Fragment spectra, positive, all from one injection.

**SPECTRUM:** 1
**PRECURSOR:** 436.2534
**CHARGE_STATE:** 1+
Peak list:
55.0549   4
67.0548   7 = C5H7+
67.0612   3
69.0705   5 = C5H9+
79.0546   3
83.0860   24 = C6H11+
91.0546   4
93.0701   3
97.1014   15 = C7H13+
107.0861   5 = C8H11+
109.1017   3
111.0806   20 = C7H11O+
125.0958   29 = C8H13O+
139.0755   5 = C8H11O2+
139.1124   4
152.0559   3
153.0913   6 = C9H13O2+
157.0855   51 = C8H13O3+
158.0892   3
171.1013   60 = C9H15O3+
175.0961   23 = C8H15O4+
189.1124   28 = C9H17O4+
213.1115   81 = C11H17O4+
214.1152   6
227.1271   100 = C12H19O4+
228.1314   8
231.1218   77 = C11H19O5+
231.1420   4
245.1380   94 = C12H21O5+
283.2678   4
383.2063   22 = C20H31O7+
401.2162   21 = C20H33O8+
402.2163   7
//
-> Best ion formula, uncertain: C20H38NO9+. RT = 505 s

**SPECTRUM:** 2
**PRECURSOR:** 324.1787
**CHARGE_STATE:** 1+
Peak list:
81.0702   6 = C6H9+
85.0651   3
95.0858   5 = C7H11+
107.0858   7 = C8H11+
111.0445   5 = C6H7O2+
121.1012   5 = C9H13+
123.0805   3
131.0852   4 = C10H11+
137.0962   3
145.1008   6 = C11H13+
157.1012   3
159.1167   5 = C12H15+
167.1064   3
171.1161   3
175.1118   3
177.1271   6 = C12H17O+
185.0949   9
201.1268   6 = C14H17O+
215.1433   6 = C15H19O+
215.1794   7 = C16H23+
217.1224   3
225.1273   5 = C16H17O+
231.1377   3
231.1738   7 = C16H23O+
241.1588   7
243.1372   54 = C16H19O2+
243.1741   3
244.1411   5
259.1678   15
261.1478   100 = C16H21O3+
262.1513   14
271.1689   5
289.1787   7
305.1736   10
307.1533   10 = C17H23O5+
307.1868   3
//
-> Ion C17H26NO5+, likely [M+NH4]+ of C17H22O5; structure open. RT = 506 s

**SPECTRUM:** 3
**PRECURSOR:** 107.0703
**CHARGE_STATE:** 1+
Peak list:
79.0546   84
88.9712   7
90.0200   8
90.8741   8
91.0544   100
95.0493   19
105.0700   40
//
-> Ion formula C4H11O3+; adduct and structure open. A better scan would help confirm this. Much of the strong signal is not assigned to this ion. RT = 506 s

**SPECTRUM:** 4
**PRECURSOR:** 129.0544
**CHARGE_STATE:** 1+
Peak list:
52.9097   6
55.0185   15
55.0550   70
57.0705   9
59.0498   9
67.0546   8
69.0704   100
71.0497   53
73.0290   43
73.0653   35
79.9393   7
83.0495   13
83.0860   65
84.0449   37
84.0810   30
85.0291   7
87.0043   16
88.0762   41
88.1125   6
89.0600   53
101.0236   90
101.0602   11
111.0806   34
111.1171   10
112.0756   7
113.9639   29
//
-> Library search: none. No confident formula. Neutral losses: CO to 101.0602, C2H4 to 101.0236, CH2O2 to 83.0495, C2H2O3 to 55.0550. Small ions: 101.0602 C5H9O2+, 101.0236 C4H5O3+, 89.0600 C4H9O2+, 84.0449 C4H6NO+, 83.0495 C5H7O+, 73.0653 C4H9O+, 73.0290 C3H5O2+, 71.0497 C4H7O+, 69.0704 C5H9+, 67.0546 C5H7+, 59.0498 C3H7O+, 55.0185 C3H3O+. Possible markers: 89.0600 (polyethylene glycol unit), 84.0449 (glutamate or glutamine fragment). RT = 506 s

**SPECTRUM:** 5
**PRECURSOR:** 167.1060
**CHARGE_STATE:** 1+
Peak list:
59.0496   5 = C3H7O+
67.0548   15 = C5H7+
69.0702   3
71.0134   4
73.0653   20 = C4H9O+
79.0547   21 = C6H7+
81.0339   4 = C5H5O+
81.0702   11 = C6H9+
83.0495   5 = C5H7O+
84.9601   100
89.0599   14
93.0701   32 = C7H9+
95.0494   3
95.0859   8 = C7H11+
102.9702   5
105.0699   5 = C8H9+
107.0490   5 = C7H7O+
107.0856   60 = C8H11+
109.0649   10 = C7H9O+
111.0207   20
111.0805   3
121.0651   3
121.1012   50 = C9H13+
123.0809   4
123.1170   3
125.0962   5 = C8H13O+
125.9863   5
131.0855   12 = C10H11+
135.0439   48
139.1114   10 = C9H15O+
149.0231   55
149.0447   5
149.0957   26 = C10H13O+
149.1321   8
151.0962   14
167.1063   56 = precursor
//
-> Ion C10H15O2+, likely [M+H]+ of C10H14O2; structure open. RT = 507 s.
Possible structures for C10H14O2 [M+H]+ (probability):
  C=C(C)C1CC(=O)C2(C)OC2C1 35%
  Nepetalactone, CC1=COC(=O)C2C(C)CCC12 11%
  Wine lactone, CC1=CC2OC(=O)C(C)C2CC1 7%
  other 47%

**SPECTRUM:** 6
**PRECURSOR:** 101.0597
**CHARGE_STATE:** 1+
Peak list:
55.0187   9 = C3H3O+
55.0550   68 = C4H7+
56.9654   61
57.0342   8 = C3H5O+
58.0659   8
59.0498   54 = C3H7O+
59.0610   23
60.0450   19
61.0403   8
73.0288   15 = C3H5O2+
74.0605   14
74.0970   42
79.0183   19
83.0496   60 = C5H7O+
85.0289   54 = C4H5O2+
101.0599   100 = precursor
//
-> [M+H]+ of C5H8O2; a weak lead is 5-valerolactone, O=C1CCCCO1 or something close to it. RT = 507 s.
Possible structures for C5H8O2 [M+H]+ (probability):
  5-valerolactone, O=C1CCCCO1 47%
  pent-3-enoic acid, CC=CCC(=O)O 5%
  Gamma-Valerolactone, CC1CCC(=O)O1 5%
  3,3-Dimethylacrylic acid, CC(C)=CC(=O)O 5%
  other 38%

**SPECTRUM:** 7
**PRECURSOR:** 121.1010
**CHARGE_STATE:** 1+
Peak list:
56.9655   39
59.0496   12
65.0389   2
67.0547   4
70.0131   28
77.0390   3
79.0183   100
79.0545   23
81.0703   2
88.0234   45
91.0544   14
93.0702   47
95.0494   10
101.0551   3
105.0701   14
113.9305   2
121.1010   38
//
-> Ion formula C9H13+; adduct and structure open. A better scan would help confirm this. Much of the strong signal is not assigned to this ion. RT = 509 s

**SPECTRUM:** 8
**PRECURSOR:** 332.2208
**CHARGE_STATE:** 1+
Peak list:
60.0448   4
81.0703   5 = C6H9+
93.0702   4
95.0856   6 = C7H11+
107.0492   4
107.0858   7 = C8H11+
109.1014   4 = C8H13+
121.1012   4
131.0853   5 = C10H11+
133.1008   4
145.0643   17 = C10H9O+
145.1010   4 = C11H13+
147.0801   6 = C10H11O+
149.0960   4 = C10H13O+
159.1165   3
161.0958   5 = C11H13O+
163.0753   4
195.1174   6
203.1065   4
209.1320   5
211.1475   9 = C16H19+
213.1267   4
227.1427   4 = C16H19O+
241.1579   5 = C17H21O+
251.1790   28 = C19H23+
261.1481   4
267.1740   9 = C19H23O+
268.1766   4
269.1892   52 = C19H25O+
270.1929   5
285.1831   6
287.1635   9 = C18H23O3+
287.1992   8 = C19H27O2+
297.1839   100 = C20H25O2+
298.1874   18
315.1936   27
//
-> Ion C20H30NO3+, likely [M+NH4]+ of C20H26O3; structure open. RT = 509 s

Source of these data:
The study covers: Bacteria, Fungi
Acquired on: Q Exactive Plus
Sample: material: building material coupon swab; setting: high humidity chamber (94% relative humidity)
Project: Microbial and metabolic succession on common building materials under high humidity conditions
